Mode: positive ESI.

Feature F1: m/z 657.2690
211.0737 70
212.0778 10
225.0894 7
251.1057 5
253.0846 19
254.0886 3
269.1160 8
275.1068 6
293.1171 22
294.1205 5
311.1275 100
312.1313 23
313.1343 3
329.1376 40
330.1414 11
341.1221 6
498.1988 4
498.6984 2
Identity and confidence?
Tentative composition C38H41O10+. Class: Diarylheptanoids. Eluted at 2.8 min.
Assigned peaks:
211.0737 C14H11O2+
225.0894 C15H13O2+
251.1057 C17H15O2+
253.0846 C16H13O3+
269.1160 C17H17O3+
275.1068 C19H15O2+
293.1171 C19H17O3+
311.1275 C19H19O4+
329.1376 C19H21O5+
341.1221 C16H21O8+

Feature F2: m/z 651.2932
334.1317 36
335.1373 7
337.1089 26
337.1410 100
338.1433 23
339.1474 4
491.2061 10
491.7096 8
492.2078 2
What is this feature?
Tentative composition C38H44NaO8+. This scan alone may not settle the call. Eluted at 2.9 min.
Assigned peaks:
337.1089 C20H17O5+

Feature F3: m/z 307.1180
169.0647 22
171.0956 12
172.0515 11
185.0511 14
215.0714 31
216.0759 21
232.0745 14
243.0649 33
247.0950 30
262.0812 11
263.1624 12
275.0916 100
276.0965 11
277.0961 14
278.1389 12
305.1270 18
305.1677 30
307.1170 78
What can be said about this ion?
Tentative composition C16H19O6+. Eluted at 3.1 min.
Assigned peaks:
169.0647 C12H9O+
215.0714 C13H11O3+ (C3H8O3 lost)
243.0649 C14H11O4+ (C2H8O2 lost)
247.0950 C14H15O4+ (C2H4O2 lost)
275.0916 C15H15O5+ (CH4O lost)
307.1170 precursor

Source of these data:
Organism: Homo sapiens
Mass spectrometer: maXis
Study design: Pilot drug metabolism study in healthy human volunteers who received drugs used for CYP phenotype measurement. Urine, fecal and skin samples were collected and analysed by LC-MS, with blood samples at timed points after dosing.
Clinical group: healthy
Material: skin
Title: DrugMetabolism
Repository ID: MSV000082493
